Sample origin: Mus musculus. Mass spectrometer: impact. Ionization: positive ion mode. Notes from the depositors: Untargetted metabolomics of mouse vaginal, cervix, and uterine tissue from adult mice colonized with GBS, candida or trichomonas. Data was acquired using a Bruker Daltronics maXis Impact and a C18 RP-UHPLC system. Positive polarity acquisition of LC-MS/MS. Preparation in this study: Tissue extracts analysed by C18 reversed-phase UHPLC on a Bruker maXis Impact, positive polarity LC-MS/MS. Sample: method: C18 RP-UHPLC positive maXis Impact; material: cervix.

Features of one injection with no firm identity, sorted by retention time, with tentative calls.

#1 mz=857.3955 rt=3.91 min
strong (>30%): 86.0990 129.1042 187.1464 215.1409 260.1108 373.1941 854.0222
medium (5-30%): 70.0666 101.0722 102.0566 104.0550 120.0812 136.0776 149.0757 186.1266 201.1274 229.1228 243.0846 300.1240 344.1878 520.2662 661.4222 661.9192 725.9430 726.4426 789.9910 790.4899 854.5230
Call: Small ions: 120.0812 C8H10N+, 101.0722 C4H9N2O+. Often a marker: 120.0812 (phenylalanine immonium); isomers are possible. Formula: undetermined. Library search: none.

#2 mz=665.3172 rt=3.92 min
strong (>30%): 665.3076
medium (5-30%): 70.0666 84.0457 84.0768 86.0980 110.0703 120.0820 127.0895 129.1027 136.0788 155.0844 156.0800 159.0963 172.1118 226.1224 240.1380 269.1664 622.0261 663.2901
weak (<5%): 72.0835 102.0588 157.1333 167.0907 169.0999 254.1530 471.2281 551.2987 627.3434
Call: Small ions: 172.1118 C12H14N+, 120.0820 C8H10N+. Often a marker: 120.0820 (phenylalanine immonium); isomers are possible. Formula: undetermined. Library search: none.

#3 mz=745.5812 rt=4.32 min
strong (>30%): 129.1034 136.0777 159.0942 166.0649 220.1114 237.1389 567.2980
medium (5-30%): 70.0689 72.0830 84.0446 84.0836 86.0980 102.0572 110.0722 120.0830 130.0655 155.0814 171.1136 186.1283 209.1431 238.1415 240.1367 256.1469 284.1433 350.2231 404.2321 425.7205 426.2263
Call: Small ions: 130.0655 C9H8N+, 129.1034 C6H13N2O+, 84.0446 C4H6NO+. Formula: undetermined. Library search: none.

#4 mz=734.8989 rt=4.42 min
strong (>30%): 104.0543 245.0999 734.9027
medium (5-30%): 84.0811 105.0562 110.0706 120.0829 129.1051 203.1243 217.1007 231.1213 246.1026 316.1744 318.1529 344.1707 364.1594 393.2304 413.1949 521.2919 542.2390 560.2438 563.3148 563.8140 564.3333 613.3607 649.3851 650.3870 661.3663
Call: Small ions: 84.0811 C5H10N+. Formula: undetermined. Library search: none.

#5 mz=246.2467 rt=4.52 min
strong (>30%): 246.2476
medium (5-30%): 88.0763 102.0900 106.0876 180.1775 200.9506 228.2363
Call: Precursor loses H2O to 228.2363. Formula: undetermined. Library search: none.

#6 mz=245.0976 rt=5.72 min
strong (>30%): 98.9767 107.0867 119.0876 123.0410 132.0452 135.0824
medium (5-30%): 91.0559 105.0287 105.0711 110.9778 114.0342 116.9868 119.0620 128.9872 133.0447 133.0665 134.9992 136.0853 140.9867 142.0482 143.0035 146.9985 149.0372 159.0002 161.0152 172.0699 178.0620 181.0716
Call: Small ions: 107.0867 C8H11+, 105.0711 C8H9+. Formula: undetermined. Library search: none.

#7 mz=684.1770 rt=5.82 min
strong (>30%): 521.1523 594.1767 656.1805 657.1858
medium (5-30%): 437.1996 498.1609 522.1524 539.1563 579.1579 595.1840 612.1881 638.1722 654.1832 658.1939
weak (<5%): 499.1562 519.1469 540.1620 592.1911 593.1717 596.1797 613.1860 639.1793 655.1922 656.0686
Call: Precursor loses CO to 656.1805. Formula candidates: C30H38NO13S2+ 0.17. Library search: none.

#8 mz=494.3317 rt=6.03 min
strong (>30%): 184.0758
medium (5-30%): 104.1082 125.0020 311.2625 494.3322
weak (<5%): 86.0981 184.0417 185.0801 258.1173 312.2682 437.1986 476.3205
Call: Small ions: 104.1082 C5H14NO+. Often a marker: 104.1082 (choline); isomers are possible. Formula candidates: C28H48NO4S+ 0.42. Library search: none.

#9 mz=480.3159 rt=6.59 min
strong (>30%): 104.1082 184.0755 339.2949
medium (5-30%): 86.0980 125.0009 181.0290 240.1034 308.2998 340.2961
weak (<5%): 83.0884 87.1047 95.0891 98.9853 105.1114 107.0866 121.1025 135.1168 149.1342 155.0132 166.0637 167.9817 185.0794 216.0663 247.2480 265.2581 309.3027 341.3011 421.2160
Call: Precursor loses C2H8NO4P to 339.2949. Small ions: 104.1082 C5H14NO+. Often a marker: 104.1082 (choline); isomers are possible. Formula: undetermined. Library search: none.

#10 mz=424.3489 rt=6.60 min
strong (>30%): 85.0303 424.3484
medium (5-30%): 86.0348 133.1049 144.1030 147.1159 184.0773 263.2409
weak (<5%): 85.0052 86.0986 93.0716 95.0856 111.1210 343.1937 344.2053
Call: Small ions: 144.1030 C7H14NO2+, 95.0856 C7H11+. Formula: undetermined. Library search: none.

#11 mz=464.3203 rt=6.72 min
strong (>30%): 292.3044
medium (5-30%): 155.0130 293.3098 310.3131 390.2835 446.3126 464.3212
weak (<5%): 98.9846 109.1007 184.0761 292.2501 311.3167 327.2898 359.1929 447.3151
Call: Tentative composition C27H46NO3S+. This spectrum alone may not be enough to confirm it.

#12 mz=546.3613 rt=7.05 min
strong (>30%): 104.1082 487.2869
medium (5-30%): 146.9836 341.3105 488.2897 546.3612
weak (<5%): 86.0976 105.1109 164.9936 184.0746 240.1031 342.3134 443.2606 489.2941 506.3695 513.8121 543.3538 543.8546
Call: Precursor loses C3H9N to 487.2869. Small ions: 104.1082 C5H14NO+. Often a marker: 104.1082 (choline); isomers are possible. Formula: undetermined. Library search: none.

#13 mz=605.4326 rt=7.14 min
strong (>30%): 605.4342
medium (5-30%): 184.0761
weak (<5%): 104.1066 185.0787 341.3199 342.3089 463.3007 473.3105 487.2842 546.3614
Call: Precursor loses C3H9N to 546.3614. Small ions: 104.1066 C5H14NO+. Formula: undetermined. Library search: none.

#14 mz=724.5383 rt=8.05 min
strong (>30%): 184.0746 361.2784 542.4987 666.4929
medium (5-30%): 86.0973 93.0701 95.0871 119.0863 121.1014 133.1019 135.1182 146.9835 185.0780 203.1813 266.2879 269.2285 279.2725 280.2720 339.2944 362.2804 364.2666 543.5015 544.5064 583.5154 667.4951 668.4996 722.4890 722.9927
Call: Small ions: 133.1019 C10H13+, 121.1014 C9H13+, 119.0863 C9H11+, 93.0701 C7H9+, 86.0973 C5H12N+. Formula: undetermined. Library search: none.

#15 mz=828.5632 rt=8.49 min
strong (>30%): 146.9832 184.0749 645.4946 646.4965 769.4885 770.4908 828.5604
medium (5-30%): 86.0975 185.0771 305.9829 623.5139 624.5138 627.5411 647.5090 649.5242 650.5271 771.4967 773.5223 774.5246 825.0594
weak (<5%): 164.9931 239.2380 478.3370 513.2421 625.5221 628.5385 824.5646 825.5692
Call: Precursor loses C3H9N to 769.4885. Small ions: 86.0975 C5H12N+. Formula: undetermined. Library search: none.

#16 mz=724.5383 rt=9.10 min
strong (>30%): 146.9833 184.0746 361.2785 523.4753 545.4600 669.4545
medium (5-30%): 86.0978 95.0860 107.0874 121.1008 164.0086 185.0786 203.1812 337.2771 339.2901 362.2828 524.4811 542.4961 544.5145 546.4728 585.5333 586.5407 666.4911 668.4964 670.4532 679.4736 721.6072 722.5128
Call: Small ions: 121.1008 C9H13+, 95.0860 C7H11+. Formula: undetermined. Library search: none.

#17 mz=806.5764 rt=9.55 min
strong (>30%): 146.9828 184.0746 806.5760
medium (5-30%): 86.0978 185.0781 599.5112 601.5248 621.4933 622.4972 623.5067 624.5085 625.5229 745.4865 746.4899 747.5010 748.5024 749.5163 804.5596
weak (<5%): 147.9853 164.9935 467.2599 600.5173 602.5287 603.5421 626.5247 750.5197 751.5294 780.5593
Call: C46H81NO8P+; most likely C46H80NO8P as [M+H]+. No structure assigned. This scan alone may not settle the call.
Fragment ions: 806.5760 C46H81NO8P+ precursor | 749.5163 C43H74O8P+ | 748.5024 C43H73O8P+• | 747.5010 C43H72O8P+ | 623.5067 C41H67O4+ | 184.0746 C5H15NO4P+
